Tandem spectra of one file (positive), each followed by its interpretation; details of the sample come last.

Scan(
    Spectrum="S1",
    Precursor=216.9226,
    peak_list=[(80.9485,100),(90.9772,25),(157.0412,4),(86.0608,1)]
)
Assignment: Likely inorganic or metal-containing ion. Estimated probability 0.65. RT = 13.7 min

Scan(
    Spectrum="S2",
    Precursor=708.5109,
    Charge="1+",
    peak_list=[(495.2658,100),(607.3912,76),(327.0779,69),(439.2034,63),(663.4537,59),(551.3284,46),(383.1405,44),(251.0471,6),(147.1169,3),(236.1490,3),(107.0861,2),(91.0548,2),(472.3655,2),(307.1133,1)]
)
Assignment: Precursor loses C2H7N to 663.4537. Candidate ion formulas, none certain: C44H71NO4P+ 0.22. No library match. RT = 13.7 min

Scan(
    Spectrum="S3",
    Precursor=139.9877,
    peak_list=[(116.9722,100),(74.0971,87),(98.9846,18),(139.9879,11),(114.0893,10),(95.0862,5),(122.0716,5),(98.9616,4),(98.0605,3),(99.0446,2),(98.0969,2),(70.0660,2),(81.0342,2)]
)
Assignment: Likely inorganic or metal-containing ion. This scan alone may not settle the call. Estimated probability 0.78. RT = 13.7 min

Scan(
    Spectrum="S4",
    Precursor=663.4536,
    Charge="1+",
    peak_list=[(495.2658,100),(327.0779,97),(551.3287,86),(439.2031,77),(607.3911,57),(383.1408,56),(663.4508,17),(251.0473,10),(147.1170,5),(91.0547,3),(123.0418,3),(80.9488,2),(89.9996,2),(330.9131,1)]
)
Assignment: Candidate ion formulas, none certain: C42H64O4P+ 0.67. The first would be C42H63O4P as [M+H]+. Under C42H64O4P+: peaks explained: 607.3911 C38H56O4P+, 551.3287 C34H48O4P+, 495.2658 C30H40O4P+, 439.2031 C26H32O4P+, 383.1408 C22H24O4P+, 327.0779 C18H16O4P+, 251.0473 C12H12O4P+, 147.1170 C11H15+. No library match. RT = 13.7 min

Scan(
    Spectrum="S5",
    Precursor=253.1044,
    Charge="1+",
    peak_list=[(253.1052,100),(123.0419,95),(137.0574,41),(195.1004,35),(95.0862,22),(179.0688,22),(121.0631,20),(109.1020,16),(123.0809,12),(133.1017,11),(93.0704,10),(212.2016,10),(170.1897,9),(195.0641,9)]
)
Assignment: Ion formula probably C11H18NaO5+. Estimated probability 0.63. RT = 13.8 min.
Peak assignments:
- 93.0704 C7H9+
- 95.0862 C7H11+
- 109.1020 C8H13+
- 121.0631 C6H10NaO+
- 123.0419 C5H8NaO2+
- 123.0809 C8H11O+
- 133.1017 C10H13+
- 137.0574 C6H10NaO2+
- 179.0688 C8H12NaO3+ (C3H6O2 lost)
- 195.0641 C8H12NaO4+ (C3H6O lost)
- 195.1004 C9H16NaO3+ (C2H2O2 lost)
- 253.1052 C11H18NaO5+ precursor

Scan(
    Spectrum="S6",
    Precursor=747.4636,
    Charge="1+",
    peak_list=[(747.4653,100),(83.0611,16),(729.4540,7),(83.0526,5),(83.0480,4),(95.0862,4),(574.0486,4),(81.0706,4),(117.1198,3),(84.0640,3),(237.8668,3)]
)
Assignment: Ion formula probably C40H68NaO11+. Another ion of the same compound would help confirm this. RT = 13.8 min

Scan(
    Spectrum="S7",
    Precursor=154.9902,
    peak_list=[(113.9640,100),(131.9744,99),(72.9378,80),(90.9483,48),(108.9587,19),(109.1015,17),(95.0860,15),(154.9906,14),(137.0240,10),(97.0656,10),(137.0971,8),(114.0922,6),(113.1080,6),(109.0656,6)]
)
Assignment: Likely inorganic or metal-containing ion. Estimated probability 0.80. RT = 13.8 min

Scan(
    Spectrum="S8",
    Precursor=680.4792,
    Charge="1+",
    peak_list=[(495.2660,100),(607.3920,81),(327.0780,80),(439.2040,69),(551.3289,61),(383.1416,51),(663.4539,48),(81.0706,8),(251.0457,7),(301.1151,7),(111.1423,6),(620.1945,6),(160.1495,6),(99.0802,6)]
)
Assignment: Likely Tris(2,4-di-tert-butylphenyl)phosphate, CC(C)(C)c1ccc(OP(=O)(Oc2ccc(C(C)(C)C)cc2C(C)(C)C)Oc2ccc(C(C)(C)C)cc2C(C)(C)C)c(C(C)(C)C)c1 (C42H63O4P, [M+NH4]+). Likely class: Organic phosphoric acids and derivatives. Estimated probability 0.82. RT = 13.9 min.
Possible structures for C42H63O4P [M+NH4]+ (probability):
- Tris(2,4-di-tert-butylphenyl)phosphate, CC(C)(C)c1ccc(OP(=O)(Oc2ccc(C(C)(C)C)cc2C(C)(C)C)Oc2ccc(C(C)(C)C)cc2C(C)(C)C)c(C(C)(C)C)c1: 82%
- other: 18%
Peak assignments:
- 81.0706 C6H9+
- 99.0802 C6H11O+
- 327.0780 C18H16O4P+
- 383.1416 C22H24O4P+
- 439.2040 C26H32O4P+
- 495.2660 C30H40O4P+
- 551.3289 C34H48O4P+
- 607.3920 C38H56O4P+ (C4H11N lost)
- 663.4539 C42H64O4P+ (NH3 lost)

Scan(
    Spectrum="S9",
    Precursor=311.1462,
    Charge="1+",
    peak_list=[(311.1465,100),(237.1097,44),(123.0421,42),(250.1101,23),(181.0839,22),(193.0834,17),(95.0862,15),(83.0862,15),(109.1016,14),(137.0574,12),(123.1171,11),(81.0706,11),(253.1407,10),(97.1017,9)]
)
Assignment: Likely formula C14H24O6 ([M+Na]+, ion C14H24NaO6+). This scan alone may not settle the call. Estimated probability 0.81. RT = 13.9 min.
Peak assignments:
- 81.0706 C6H9+
- 83.0862 C6H11+
- 95.0862 C7H11+
- 97.1017 C7H13+
- 109.1016 C8H13+
- 123.0421 C5H8NaO2+
- 123.1171 C9H15+
- 137.0574 C6H10NaO2+
- 181.0839 C8H14NaO3+
- 193.0834 C9H14NaO3+
- 237.1097 C11H18NaO4+ (C3H6O2 lost)
- 253.1407 C12H22NaO4+ (C2H2O2 lost)
- 311.1465 C14H24NaO6+ precursor

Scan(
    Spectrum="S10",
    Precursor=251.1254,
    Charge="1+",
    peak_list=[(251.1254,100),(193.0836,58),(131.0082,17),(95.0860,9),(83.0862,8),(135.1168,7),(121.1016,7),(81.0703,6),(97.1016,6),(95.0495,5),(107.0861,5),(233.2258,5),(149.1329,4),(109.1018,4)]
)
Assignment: Likely formula C12H20O4 ([M+Na]+, ion C12H20NaO4+). Estimated probability 0.84. RT = 13.9 min.
Peak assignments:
- 81.0703 C6H9+
- 83.0862 C6H11+
- 95.0495 C6H7O+
- 95.0860 C7H11+
- 97.1016 C7H13+
- 107.0861 C8H11+
- 109.1018 C8H13+
- 121.1016 C9H13+
- 135.1168 C10H15+
- 149.1329 C11H17+
- 193.0836 C9H14NaO3+ (C3H6O lost)
- 251.1254 C12H20NaO4+ precursor

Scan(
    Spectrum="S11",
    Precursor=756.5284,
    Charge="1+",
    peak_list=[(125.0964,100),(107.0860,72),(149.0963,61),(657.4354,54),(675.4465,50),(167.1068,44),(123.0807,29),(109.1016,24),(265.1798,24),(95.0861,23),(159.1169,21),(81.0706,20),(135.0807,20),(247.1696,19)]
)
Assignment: [M+NH4]+ of C41H70O11; a weak lead is COCC1(O)OC(C2CC(C)C(C3(C)CCC(C4(C)CC(C)C5(OC(CC6CCC(C)C(C(C)C(=O)O)O6)CC(OC)C5C)O4)O3)O2)C(C)CC1C or something close to it. Estimated probability 0.52. RT = 14.0 min.
Peak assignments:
- 81.0706 C6H9+
- 95.0861 C7H11+
- 107.0860 C8H11+
- 109.1016 C8H13+
- 123.0807 C8H11O+
- 125.0964 C8H13O+
- 135.0807 C9H11O+
- 149.0963 C10H13O+
- 159.1169 C12H15+
- 167.1068 C10H15O2+
- 247.1696 C16H23O2+
- 265.1798 C16H25O3+
- 675.4465 C39H63O9+ (C2H11NO2 lost)

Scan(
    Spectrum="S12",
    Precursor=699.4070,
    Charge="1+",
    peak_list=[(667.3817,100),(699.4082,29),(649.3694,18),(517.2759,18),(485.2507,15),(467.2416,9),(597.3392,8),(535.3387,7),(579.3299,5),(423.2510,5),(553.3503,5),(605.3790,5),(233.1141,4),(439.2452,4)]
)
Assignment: Likely formula C38H60O10 ([M+Na]+, ion C38H60NaO10+). Estimated probability 0.80. RT = 14.1 min.
Peak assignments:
- 423.2510 C25H36NaO4+
- 439.2452 C25H36NaO5+
- 467.2416 C26H36NaO6+
- 485.2507 C26H38NaO7+
- 553.3503 C32H50NaO6+
- 579.3299 C33H48NaO7+
- 667.3817 C37H56NaO9+ (CH4O lost)
- 699.4082 C38H60NaO10+ precursor

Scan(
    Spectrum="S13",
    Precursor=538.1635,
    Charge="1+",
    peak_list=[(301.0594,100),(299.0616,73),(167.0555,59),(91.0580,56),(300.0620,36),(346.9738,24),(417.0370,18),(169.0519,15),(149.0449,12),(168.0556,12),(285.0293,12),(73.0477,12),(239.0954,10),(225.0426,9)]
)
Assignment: By mass alone: 168.0556 C10H6N3+, 149.0449 C5H9O5+. Formula: undetermined. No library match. RT = 14.1 min

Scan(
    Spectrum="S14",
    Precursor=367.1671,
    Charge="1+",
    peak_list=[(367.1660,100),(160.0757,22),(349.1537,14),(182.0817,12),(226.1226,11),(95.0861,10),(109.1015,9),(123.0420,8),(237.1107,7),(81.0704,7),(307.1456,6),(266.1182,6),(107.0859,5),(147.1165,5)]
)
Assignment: Ion formula probably C21H23N2O4+. Estimated probability 0.80. RT = 14.1 min.
Peak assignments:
- 81.0704 C6H9+
- 95.0861 C7H11+
- 107.0859 C8H11+
- 109.1015 C8H13+
- 147.1165 C11H15+
- 160.0757 C10H10NO+
- 182.0817 C9H12NO3+
- 226.1226 C15H16NO+
- 266.1182 C17H16NO2+
- 307.1456 C19H19N2O2+ (C2H4O2 lost)
- 367.1660 C21H23N2O4+ precursor

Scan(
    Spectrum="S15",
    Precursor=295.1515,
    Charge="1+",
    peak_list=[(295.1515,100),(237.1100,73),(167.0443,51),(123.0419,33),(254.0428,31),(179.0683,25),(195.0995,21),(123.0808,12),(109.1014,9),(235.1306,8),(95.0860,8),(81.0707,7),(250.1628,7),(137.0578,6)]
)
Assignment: Likely formula C14H24O5 ([M+Na]+, ion C14H24NaO5+). Estimated probability 0.73. RT = 14.1 min.
Peak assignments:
- 81.0707 C6H9+
- 95.0860 C7H11+
- 109.1014 C8H13+
- 123.0419 C5H8NaO2+
- 123.0808 C8H11O+
- 137.0578 C6H10NaO2+
- 179.0683 C8H12NaO3+
- 195.0995 C9H16NaO3+
- 235.1306 C12H20NaO3+ (C2H4O2 lost)
- 237.1100 C11H18NaO4+ (C3H6O lost)
- 295.1515 C14H24NaO5+ precursor

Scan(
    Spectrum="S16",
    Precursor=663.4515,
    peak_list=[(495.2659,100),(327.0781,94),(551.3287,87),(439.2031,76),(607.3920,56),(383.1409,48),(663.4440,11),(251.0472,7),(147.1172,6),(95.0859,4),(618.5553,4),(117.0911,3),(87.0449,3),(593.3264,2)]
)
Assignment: Precursor loses C4H8 to 607.3920. By mass alone: 147.1172 C11H15+. Candidate ion formulas, none certain: C44H59N2O3+ 0.34. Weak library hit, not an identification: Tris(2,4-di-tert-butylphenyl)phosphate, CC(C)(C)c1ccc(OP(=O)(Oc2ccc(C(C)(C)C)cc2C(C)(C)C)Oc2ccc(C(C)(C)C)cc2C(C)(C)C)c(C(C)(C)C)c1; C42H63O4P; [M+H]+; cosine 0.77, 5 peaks. RT = 14.2 min

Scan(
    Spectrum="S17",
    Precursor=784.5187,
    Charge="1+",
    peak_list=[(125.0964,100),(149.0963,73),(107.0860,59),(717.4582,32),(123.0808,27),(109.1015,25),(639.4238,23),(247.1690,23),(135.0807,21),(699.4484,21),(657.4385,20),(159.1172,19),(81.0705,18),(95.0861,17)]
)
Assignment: [M+NH4]+ of C42H70O12; a weak lead is COC1CC(CC2CCC(C)C(C(C)C(=O)O)O2)OC2(OC(C)(C3CCC(C)(C4OC(C5OC(O)(COC(C)=O)C(C)CC5C)CC4C)O3)CC2C)C1C or something close to it. Estimated probability 0.52. RT = 14.3 min.
Possible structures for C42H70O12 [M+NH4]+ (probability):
- COC1CC(CC2CCC(C)C(C(C)C(=O)O)O2)OC2(OC(C)(C3CCC(C)(C4OC(C5OC(O)(COC(C)=O)C(C)CC5C)CC4C)O3)CC2C)C1C: 39%
- other: 61%
Peak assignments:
- 81.0705 C6H9+
- 95.0861 C7H11+
- 107.0860 C8H11+
- 109.1015 C8H13+
- 123.0808 C8H11O+
- 125.0964 C8H13O+
- 135.0807 C9H11O+
- 149.0963 C10H13O+
- 159.1172 C12H15+
- 247.1690 C16H23O2+
- 657.4385 C39H61O8+
- 699.4484 C41H63O9+ (CH11NO3 lost)
- 717.4582 C41H65O10+ (CH9NO2 lost)

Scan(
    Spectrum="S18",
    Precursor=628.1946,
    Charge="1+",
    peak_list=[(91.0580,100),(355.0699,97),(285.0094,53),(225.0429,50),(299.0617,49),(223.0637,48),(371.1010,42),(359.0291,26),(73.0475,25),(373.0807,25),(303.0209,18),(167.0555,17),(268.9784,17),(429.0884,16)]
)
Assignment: Likely siloxane background ion. Estimated probability 0.95. RT = 14.3 min

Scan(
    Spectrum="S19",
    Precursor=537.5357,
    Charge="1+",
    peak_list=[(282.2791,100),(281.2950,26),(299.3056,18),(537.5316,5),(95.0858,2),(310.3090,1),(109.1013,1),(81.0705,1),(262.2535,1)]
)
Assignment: Likely N-[2-(hexadecanoylamino)ethyl]hexadecanamide, CCCCCCCCCCCCCCCC(=O)NCCNC(=O)CCCCCCCCCCCCCCC or a close isomer (C34H68N2O2, [M+H]+). Likely class: Fatty Acyls. Estimated probability 0.73. RT = 14.4 min.
Possible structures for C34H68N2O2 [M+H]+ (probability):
- N-[2-(hexadecanoylamino)ethyl]hexadecanamide, CCCCCCCCCCCCCCCC(=O)NCCNC(=O)CCCCCCCCCCCCCCC: 73%
- 2-hexyl-N-[2-(2-hexyldecanoylamino)ethyl]decanamide, CCCCCCCCC(CCCCCC)C(=O)NCCNC(=O)C(CCCCCC)CCCCCCCC: 4%
- other: 23%
Peak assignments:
- 281.2950 C18H37N2+
- 282.2791 C18H36NO+
- 299.3056 C18H39N2O+
- 537.5316 C34H69N2O2+ precursor

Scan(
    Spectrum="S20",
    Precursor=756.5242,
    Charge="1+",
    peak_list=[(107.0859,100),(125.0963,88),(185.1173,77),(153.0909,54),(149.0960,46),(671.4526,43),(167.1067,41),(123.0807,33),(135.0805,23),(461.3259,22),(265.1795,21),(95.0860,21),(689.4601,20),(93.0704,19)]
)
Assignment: Likely formula C41H70O11 ([M+NH4]+, ion C41H74NO11+). Estimated probability 1.00. RT = 14.6 min.
Possible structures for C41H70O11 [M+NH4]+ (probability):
- COC1CC(CC2CCC(C)C(C(C)C(=O)O)O2)OC2(OC(C)(C3CCC(C)(C4OC(C5OC(CO)(OC)C(C)CC5C)CC4C)O3)CC2C)C1C: 8%
- COCC1(O)OC(C2CC(C)C(C3(C)CCC(C4(C)CC(C)C5(OC(CC6CCC(C)C(C(C)C(=O)O)O6)CC(OC)C5C)O4)O3)O2)C(C)CC1C: 4%
- COC(=O)C(C)C1OC(CC2CC(OC)C(C)C3(O2)OC(C)(C2CCC(C)(C4OC(C5OC(O)(CO)C(C)CC5C)CC4C)O2)CC3C)CCC1C (in silico): 4%
- COC1CC(CC(O)CCC(C)C=C(C)C(=O)O)OC2(OC(C)(C3CCC(C)(C4OC(C5OC(OC)(OC)C(C)CC5C)CC4C)O3)CC2C)C1C: 4%
- other: 80%
Peak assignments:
- 93.0704 C7H9+
- 95.0860 C7H11+
- 107.0859 C8H11+
- 123.0807 C8H11O+
- 125.0963 C8H13O+
- 135.0805 C9H11O+
- 149.0960 C10H13O+
- 153.0909 C9H13O2+
- 167.1067 C10H15O2+
- 185.1173 C10H17O3+
- 265.1795 C16H25O3+
- 461.3259 C28H45O5+
- 671.4526 C40H63O8+ (CH11NO3 lost)

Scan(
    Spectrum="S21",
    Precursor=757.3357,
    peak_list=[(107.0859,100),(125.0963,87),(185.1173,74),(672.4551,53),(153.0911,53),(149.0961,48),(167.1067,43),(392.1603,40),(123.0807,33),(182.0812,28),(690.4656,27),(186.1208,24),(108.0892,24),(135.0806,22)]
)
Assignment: By mass alone: 149.0961 C10H13O+, 135.0806 C9H11O+, 125.0963 C8H13O+, 123.0807 C8H11O+, 107.0859 C8H11+. Formula: undetermined. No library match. RT = 14.7 min

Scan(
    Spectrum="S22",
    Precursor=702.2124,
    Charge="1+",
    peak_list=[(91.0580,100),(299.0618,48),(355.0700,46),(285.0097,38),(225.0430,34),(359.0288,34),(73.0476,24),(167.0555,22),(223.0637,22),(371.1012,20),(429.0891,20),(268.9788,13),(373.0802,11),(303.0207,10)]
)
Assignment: Likely siloxane background ion. Estimated probability 0.95. RT = 14.7 min

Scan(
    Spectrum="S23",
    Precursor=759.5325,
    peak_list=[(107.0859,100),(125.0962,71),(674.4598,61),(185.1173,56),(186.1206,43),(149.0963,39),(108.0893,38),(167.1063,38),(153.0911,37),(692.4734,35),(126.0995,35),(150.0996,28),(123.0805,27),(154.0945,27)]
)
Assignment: By mass alone: 149.0963 C10H13O+, 125.0962 C8H13O+, 123.0805 C8H11O+, 107.0859 C8H11+. Formula: undetermined. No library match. RT = 14.7 min

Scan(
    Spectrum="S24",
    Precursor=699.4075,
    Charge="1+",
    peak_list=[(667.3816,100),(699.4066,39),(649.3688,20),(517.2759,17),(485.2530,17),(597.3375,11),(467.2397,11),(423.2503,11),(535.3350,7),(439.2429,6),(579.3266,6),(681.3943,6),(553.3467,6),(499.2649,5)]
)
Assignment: Likely formula C38H60O10 ([M+Na]+, ion C38H60NaO10+). Estimated probability 0.80. RT = 14.8 min.
Peak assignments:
- 423.2503 C25H36NaO4+
- 485.2530 C26H38NaO7+
- 667.3816 C37H56NaO9+ (CH4O lost)
- 699.4066 C38H60NaO10+ precursor

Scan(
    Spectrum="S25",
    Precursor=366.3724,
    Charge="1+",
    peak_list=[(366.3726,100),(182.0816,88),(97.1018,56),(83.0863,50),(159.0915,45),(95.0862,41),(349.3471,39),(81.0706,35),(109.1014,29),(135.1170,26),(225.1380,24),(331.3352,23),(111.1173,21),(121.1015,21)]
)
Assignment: Ion formula probably C24H48NO+. Estimated probability 0.79. RT = 15.0 min.
Peak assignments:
- 81.0706 C6H9+
- 83.0863 C6H11+
- 95.0862 C7H11+
- 97.1018 C7H13+
- 109.1014 C8H13+
- 111.1173 C8H15+
- 121.1015 C9H13+
- 135.1170 C10H15+
- 349.3471 C24H45O+ (NH3 lost)
- 366.3726 C24H48NO+ precursor

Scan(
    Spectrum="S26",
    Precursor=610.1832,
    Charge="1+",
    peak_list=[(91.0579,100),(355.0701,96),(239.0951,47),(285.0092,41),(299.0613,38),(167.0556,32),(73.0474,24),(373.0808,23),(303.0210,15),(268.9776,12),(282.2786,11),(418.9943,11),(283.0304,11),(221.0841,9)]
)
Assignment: Likely siloxane background ion. Estimated probability 0.95. RT = 15.0 min

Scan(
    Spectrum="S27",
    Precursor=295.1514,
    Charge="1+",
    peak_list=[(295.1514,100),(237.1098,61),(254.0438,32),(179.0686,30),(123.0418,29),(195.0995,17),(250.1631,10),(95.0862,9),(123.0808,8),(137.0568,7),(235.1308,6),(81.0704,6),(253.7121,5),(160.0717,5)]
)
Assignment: Likely formula C14H24O5 ([M+Na]+, ion C14H24NaO5+). Estimated probability 0.73. RT = 15.1 min.
Peak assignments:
- 81.0704 C6H9+
- 95.0862 C7H11+
- 123.0418 C5H8NaO2+
- 123.0808 C8H11O+
- 137.0568 C6H10NaO2+
- 179.0686 C8H12NaO3+
- 195.0995 C9H16NaO3+
- 235.1308 C12H20NaO3+ (C2H4O2 lost)
- 237.1098 C11H18NaO4+ (C3H6O lost)
- 295.1514 C14H24NaO5+ precursor

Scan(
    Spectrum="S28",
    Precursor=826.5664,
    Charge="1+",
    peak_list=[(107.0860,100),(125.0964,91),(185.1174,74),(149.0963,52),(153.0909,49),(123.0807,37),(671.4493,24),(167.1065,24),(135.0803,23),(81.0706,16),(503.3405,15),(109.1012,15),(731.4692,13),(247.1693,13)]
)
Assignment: [M+NH4]+ of C45H76O12; a weak lead is COC1CC(CC2CCC(C)C(C(C)C(=O)O)O2)OC2(OC(C)(C3CCC(C)(C4OC(C5OC(COC(=O)C(C)C)(OC)C(C)CC5C)CC4C)O3)CC2C)C1C or something close to it. Estimated probability 0.51. RT = 15.1 min.
Possible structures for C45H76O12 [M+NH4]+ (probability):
- COC1CC(CC2CCC(C)C(C(C)C(=O)O)O2)OC2(OC(C)(C3CCC(C)(C4OC(C5OC(COC(=O)C(C)C)(OC)C(C)CC5C)CC4C)O3)CC2C)C1C: 18%
- COC(=O)C(C)C1OC(CC2CC(OC)C(C)C3(O2)OC(C)(C2CCC(C)(C4OC(C5OC(O)(COC(=O)C(C)C)C(C)CC5C)CC4C)O2)CC3C)CCC1C (in silico): 3%
- other: 79%
Peak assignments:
- 81.0706 C6H9+
- 107.0860 C8H11+
- 109.1012 C8H13+
- 123.0807 C8H11O+
- 125.0964 C8H13O+
- 135.0803 C9H11O+
- 149.0963 C10H13O+
- 153.0909 C9H13O2+
- 167.1065 C10H15O2+
- 185.1174 C10H17O3+
- 247.1693 C16H23O2+

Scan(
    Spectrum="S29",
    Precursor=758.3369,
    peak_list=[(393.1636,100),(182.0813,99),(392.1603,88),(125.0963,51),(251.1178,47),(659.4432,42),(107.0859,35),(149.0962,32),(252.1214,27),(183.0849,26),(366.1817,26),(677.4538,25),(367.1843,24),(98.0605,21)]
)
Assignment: By mass alone: 149.0962 C10H13O+, 125.0963 C8H13O+, 107.0859 C8H11+, 98.0605 C5H8NO+. Formula: undetermined. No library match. RT = 15.1 min

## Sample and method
MS platform: Q Exactive
Run details: run type: blank
Title: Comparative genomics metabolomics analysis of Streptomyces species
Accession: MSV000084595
